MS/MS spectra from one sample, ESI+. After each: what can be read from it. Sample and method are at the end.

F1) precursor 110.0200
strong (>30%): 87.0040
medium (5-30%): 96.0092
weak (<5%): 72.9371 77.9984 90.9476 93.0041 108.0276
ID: Probably not a sample metabolite as such: magnesium adduct ion, MgC2H4N3O+. (p = 0.92). Observed at 14.0 min.

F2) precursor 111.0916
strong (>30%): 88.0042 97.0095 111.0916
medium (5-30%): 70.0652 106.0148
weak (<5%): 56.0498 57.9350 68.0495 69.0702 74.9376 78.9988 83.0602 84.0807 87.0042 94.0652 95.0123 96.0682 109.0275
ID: Ion formula C6H11N2+; adduct and structure open. This scan alone may not settle the call. Some main peaks are unassigned, so the spectrum may be mixed. Observed at 14.2 min.

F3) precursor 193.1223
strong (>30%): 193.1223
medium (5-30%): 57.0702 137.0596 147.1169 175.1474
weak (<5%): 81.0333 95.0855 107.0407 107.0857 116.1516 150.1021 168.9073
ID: Ion C12H17O2+, likely [M+H]+ of C12H16O2; structure open. (p = 0.76). Observed at 14.1 min.
Fragment ions: 193.1223 C12H17O2+ (precursor) | 147.1169 C11H15+ | 137.0596 C8H9O2+ | 107.0857 C8H11+ | 95.0855 C7H11+ | 81.0333 C5H5O+ | 57.0702 C4H9+

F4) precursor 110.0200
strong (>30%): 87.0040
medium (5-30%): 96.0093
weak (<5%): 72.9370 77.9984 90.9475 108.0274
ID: Probably not a sample metabolite as such: magnesium adduct ion, MgC2H4N3O+. (p = 0.92). Observed at 13.8 min.

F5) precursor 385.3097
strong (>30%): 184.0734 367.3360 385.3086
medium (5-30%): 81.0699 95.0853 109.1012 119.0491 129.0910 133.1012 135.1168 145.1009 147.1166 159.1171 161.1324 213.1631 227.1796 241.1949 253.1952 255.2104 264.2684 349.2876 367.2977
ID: Losses from the precursor: 2 H2O to 349.2876. Low-mass fragments fit 161.1324 C12H17+, 159.1171 C12H15+, 147.1166 C11H15+, 145.1009 C11H13+, 135.1168 C10H15+, 133.1012 C10H13+, 129.0910 C7H13O2+, 109.1012 C8H13+, 95.0853 C7H11+, 81.0699 C6H9+. No confident formula. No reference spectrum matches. Observed at 13.9 min.

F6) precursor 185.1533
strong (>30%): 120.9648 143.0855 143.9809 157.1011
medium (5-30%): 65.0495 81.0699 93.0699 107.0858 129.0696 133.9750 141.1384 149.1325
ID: Ion C11H21O2+, likely [M+H]+ of C11H20O2; structure open. Observed at 13.7 min.

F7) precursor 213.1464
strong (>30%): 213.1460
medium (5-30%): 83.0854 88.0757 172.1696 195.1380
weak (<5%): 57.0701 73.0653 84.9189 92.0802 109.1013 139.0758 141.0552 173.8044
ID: Low-mass fragments fit 139.0758 C8H11O2+, 83.0854 C6H11+, 73.0653 C4H9O+, 57.0701 C4H9+. No confident formula. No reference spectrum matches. Observed at 13.9 min.

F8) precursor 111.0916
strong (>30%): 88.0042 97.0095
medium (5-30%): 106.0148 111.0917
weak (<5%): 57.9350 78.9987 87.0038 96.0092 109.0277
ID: Ion formula C6H11N2+; adduct and structure open. This scan alone may not settle the call. Some main peaks are unassigned, so the spectrum may be mixed. Observed at 14.0 min.

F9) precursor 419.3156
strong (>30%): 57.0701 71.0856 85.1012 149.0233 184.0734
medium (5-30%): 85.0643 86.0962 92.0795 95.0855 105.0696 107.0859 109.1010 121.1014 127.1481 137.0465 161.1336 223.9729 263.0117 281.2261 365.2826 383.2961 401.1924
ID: Candidate ion formulas, none certain: C26H43O4+ 0.82. Assuming C26H43O4+: peaks explained: 365.2826 C26H37O+, 149.0233 C8H5O3+, 127.1481 C9H19+, 121.1014 C9H13+, 109.1010 C8H13+, 107.0859 C8H11+, 105.0696 C8H9+, 95.0855 C7H11+, 85.1012 C6H13+, 85.0643 C5H9O+, 71.0856 C5H11+, 57.0701 C4H9+. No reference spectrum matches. Observed at 13.7 min.

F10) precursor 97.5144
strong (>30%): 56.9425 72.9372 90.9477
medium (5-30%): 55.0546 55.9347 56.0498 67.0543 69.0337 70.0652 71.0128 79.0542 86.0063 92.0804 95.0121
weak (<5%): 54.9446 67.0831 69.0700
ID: No confident formula. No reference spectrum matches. Observed at 13.6 min.

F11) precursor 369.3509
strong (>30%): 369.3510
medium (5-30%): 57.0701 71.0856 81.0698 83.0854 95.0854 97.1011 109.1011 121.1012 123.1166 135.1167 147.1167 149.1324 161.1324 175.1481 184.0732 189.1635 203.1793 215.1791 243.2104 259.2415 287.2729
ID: Low-mass fragments fit 161.1324 C12H17+, 149.1324 C11H17+, 147.1167 C11H15+, 135.1167 C10H15+, 123.1166 C9H15+, 121.1012 C9H13+, 109.1011 C8H13+, 97.1011 C7H13+, 95.0854 C7H11+, 83.0854 C6H11+, 81.0698 C6H9+, 71.0856 C5H11+, 57.0701 C4H9+. No confident formula. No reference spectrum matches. Observed at 14.1 min.

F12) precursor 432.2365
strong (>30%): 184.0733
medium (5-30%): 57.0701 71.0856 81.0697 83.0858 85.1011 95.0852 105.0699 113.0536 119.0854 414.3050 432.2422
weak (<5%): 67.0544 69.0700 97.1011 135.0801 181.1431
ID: Low-mass fragments fit 119.0854 C9H11+, 105.0699 C8H9+, 95.0852 C7H11+, 85.1011 C6H13+, 83.0858 C6H11+, 81.0697 C6H9+, 71.0856 C5H11+, 57.0701 C4H9+. Candidate ion formulas, none certain: C24H34NO6+ 0.19. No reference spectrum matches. Observed at 14.1 min.

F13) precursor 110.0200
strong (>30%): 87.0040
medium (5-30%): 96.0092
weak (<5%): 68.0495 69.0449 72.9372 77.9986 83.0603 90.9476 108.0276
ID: Probably not a sample metabolite as such: magnesium adduct ion, MgC2H4N3O+. (p = 0.92). Observed at 14.2 min.

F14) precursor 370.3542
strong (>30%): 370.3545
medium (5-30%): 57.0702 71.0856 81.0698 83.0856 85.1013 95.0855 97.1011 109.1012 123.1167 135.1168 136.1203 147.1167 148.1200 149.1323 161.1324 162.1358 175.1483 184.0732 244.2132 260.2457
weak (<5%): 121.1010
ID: Low-mass fragments fit 161.1324 C12H17+, 149.1323 C11H17+, 147.1167 C11H15+, 135.1168 C10H15+, 123.1167 C9H15+, 121.1010 C9H13+, 109.1012 C8H13+, 97.1011 C7H13+, 95.0855 C7H11+, 85.1013 C6H13+, 83.0856 C6H11+, 81.0698 C6H9+, 71.0856 C5H11+, 57.0702 C4H9+. No confident formula. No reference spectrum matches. Observed at 14.1 min.

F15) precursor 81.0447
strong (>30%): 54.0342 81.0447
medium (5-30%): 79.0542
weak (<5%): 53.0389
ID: Ion C4H5N2+, likely [M+H]+ of C4H4N2; structure open. This scan alone may not settle the call. (p = 0.84). Observed at 14.2 min.
Fragment ions: 81.0447 C4H5N2+ (precursor) | 54.0342 C3H4N+
Candidates for C4H4N2 [M+H]+, with the chance of each: Pyridazine, c1ccnnc1 (0.41) | Pyrimidine, c1cncnc1 (0.08) | Pyrazine, c1cnccn1 (0.06) | other (0.45)

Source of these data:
Source: Homo sapiens
Preparation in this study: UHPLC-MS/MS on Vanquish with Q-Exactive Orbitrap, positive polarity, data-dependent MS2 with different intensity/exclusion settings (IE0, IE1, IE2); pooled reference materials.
Material: stool
Method: LC-MS/MS positive, data-dependent MS2 setting IE1
Extract: lyophilized
Treatment: omnivore diet
Dataset: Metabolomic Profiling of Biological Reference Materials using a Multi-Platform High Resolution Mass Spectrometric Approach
Tags: Metabolomics, Biofluid
